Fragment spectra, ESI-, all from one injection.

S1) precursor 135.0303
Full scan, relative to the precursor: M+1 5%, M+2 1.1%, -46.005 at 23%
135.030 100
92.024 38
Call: Composition C5H3N4O-; not identified further. Likely class: Imidazopyrimidines. A better scan would help confirm this. RT = 3.3 min Collision energy 30.
Peak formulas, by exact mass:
135.030 C5H3N4O- (precursor)
92.024 C4H2N3- loss of HNCO

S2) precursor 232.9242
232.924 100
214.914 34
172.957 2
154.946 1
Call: Likely inorganic or metal-containing ion. RT = 3.3 min Collision energy 30.

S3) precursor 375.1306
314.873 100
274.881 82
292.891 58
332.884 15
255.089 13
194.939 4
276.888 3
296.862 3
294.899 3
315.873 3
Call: Composition C17H19N4O6-; not identified further. Some main peaks are unassigned, so the spectrum may be mixed. The spectrum may be mixed. RT = 3.3 min Collision energy 30.

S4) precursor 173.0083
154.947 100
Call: Ion formula probably C5H2N4NaO2-. Another ion of the same compound would help confirm this. Some main peaks are unassigned, so the spectrum may be mixed. The spectrum may be mixed. RT = 3.4 min Collision energy 30.

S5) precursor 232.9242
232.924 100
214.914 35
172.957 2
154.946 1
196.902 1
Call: Likely inorganic or metal-containing ion. RT = 3.4 min Collision energy 30.

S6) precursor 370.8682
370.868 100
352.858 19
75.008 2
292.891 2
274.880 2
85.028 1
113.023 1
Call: Likely inorganic or metal-containing ion. A better scan would help confirm this. RT = 3.4 min Collision energy 30.

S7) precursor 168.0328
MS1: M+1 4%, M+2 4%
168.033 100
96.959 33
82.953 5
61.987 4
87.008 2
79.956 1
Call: Likely inorganic or metal-containing ion. RT = 3.3 min Collision energy 30.

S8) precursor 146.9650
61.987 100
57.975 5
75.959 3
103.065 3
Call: Likely inorganic or metal-containing ion. RT = 3.4 min Collision energy 30.

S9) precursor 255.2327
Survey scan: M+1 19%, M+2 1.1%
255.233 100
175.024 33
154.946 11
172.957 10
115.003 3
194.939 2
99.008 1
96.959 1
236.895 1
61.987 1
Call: Ion formula probably C16H31O2-. A better scan would help confirm this. RT = 3.3 min Collision energy 30.

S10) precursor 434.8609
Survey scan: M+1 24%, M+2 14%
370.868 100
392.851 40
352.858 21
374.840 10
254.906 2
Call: Likely inorganic or metal-containing ion. RT = 3.3 min Collision energy 30.

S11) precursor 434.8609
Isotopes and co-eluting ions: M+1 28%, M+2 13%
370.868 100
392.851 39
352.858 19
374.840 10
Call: Likely inorganic or metal-containing ion. RT = 3.4 min Collision energy 30.

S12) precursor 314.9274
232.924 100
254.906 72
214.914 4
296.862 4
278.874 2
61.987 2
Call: Likely inorganic or metal-containing ion. RT = 3.3 min Collision energy 30.

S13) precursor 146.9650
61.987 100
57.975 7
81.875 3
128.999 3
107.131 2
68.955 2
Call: Likely inorganic or metal-containing ion. RT = 3.4 min Collision energy 30.

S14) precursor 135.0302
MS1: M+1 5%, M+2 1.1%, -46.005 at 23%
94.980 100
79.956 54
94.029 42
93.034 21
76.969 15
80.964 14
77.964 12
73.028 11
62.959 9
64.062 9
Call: Ion formula probably C4H7O5-. Another ion of the same compound would help confirm this. Some main peaks are unassigned, so the spectrum may be mixed. RT = 3.3 min Collision energy 30.

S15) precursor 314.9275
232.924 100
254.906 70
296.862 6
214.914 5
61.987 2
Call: Likely inorganic or metal-containing ion. RT = 3.3 min Collision energy 30.

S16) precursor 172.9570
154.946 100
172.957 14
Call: Likely inorganic or metal-containing ion. A better scan would help confirm this. RT = 3.3 min Collision energy 30.

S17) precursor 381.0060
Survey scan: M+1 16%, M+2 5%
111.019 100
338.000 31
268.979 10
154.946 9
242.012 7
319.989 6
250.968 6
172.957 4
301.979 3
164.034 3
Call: Ranked ion formulas (unconfirmed): C11H13N2O9S2- (91% of fragment height). Top candidate: [M-H]- of C11H14N2O9S2. Assuming C11H13N2O9S2-: fragment formulas: 338.000 C10H12NO8S2-, 319.989 C10H10NO7S2-, 268.979 C7H9O7S2-, 250.968 C7H7O6S2-, 242.012 C9H8NO5S-, 172.957 C2H5O5S2-, 154.946 C2H3O4S2-, 111.019 C4H3N2O2-. RT = 3.4 min Collision energy 30.

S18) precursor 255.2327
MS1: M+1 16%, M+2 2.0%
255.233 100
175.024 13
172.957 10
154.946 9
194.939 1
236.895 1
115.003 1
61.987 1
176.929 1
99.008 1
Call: Ion formula probably C16H31O2-. A better scan would help confirm this. RT = 3.4 min Collision energy 30.

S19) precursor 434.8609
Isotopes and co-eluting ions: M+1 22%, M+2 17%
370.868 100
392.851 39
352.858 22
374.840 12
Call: Likely inorganic or metal-containing ion. RT = 3.4 min Collision energy 30.

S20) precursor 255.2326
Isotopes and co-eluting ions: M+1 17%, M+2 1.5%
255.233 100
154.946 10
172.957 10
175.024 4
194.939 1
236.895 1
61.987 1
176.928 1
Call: Ion formula probably C16H31O2-. A better scan would help confirm this. RT = 3.4 min Collision energy 30.

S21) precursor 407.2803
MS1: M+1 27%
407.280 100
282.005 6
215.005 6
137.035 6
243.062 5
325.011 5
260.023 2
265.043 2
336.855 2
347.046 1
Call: No annotation. RT = 3.4 min Collision energy 30.

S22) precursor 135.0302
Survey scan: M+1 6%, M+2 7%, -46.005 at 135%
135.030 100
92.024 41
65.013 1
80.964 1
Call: Ion formula probably C4H7O5-. Another ion of the same compound would help confirm this. RT = 3.4 min Collision energy 30.

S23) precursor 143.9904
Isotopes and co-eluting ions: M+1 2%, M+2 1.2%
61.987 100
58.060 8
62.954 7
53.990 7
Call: Likely inorganic or metal-containing ion. RT = 3.5 min Collision energy 30.

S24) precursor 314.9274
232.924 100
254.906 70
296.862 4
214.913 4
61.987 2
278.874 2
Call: Likely inorganic or metal-containing ion. RT = 3.4 min Collision energy 30.

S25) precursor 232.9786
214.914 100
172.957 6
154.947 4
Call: Likely inorganic or metal-containing ion. The spectrum may be mixed. RT = 3.4 min Collision energy 30.

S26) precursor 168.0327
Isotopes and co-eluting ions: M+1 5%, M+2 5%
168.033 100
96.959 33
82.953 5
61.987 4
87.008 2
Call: Likely inorganic or metal-containing ion. RT = 3.4 min Collision energy 30.

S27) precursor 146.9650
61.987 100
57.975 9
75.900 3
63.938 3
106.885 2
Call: Likely inorganic or metal-containing ion. RT = 3.3 min Collision energy 30.

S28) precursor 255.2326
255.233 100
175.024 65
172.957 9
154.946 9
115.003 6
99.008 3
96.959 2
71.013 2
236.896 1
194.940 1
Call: Ion formula probably C16H31O2-. A better scan would help confirm this. The spectrum may be mixed. RT = 3.3 min Collision energy 30.

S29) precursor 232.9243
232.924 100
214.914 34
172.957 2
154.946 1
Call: Likely inorganic or metal-containing ion. RT = 3.4 min Collision energy 30.

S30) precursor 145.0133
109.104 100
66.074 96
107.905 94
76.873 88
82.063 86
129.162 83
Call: Ion formula probably C5H5O5-. A better scan would help confirm this. Some main peaks are unassigned, so the spectrum may be mixed. The spectrum may be mixed. RT = 3.4 min Collision energy 30.

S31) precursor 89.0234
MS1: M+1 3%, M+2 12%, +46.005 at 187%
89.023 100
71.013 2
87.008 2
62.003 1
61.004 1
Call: C3H5O3-; most likely C3H6O3 as [M-H]-. No structure assigned. RT = 3.3 min Collision energy 30.

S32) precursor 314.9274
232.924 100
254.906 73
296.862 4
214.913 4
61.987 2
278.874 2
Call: Likely inorganic or metal-containing ion. RT = 3.5 min Collision energy 30.

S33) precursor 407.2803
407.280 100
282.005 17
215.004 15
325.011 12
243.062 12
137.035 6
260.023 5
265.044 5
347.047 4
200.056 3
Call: Not annotated. The spectrum may be mixed. RT = 3.4 min Collision energy 30.

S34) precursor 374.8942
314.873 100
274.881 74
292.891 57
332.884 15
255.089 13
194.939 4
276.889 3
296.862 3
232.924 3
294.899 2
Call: Likely inorganic or metal-containing ion. RT = 3.4 min Collision energy 30.

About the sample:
Source: Mus musculus
MS platform: Thermo Q Exactive HF-X Orbitrap
Preparation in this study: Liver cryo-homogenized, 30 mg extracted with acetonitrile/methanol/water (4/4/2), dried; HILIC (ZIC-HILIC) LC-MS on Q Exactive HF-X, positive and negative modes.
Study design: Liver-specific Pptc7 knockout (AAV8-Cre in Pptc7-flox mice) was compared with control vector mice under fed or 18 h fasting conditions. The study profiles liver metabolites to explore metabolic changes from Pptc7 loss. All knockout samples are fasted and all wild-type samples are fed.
Extract: acetonitrile/methanol/water 4/4/2
Material: Liver
Method: HILIC negative mode
Treatment: fed (control)
Genotype: wild type
Data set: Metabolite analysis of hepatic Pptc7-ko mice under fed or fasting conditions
